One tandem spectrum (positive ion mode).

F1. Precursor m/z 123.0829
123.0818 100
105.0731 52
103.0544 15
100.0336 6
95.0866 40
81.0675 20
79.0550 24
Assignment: C8H11O+; most likely C8H10O as [M+H]+. No structure assigned. Retention time: 132 s.

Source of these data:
Source: Homo sapiens
MS platform: maXis
Preparation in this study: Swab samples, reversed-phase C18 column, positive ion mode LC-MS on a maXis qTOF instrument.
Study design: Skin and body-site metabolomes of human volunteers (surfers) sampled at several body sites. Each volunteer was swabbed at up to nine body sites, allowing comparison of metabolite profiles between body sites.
Method: C18 column, positive mode, maXis
Material: swab, nose
Project: Surferbiome Morocco
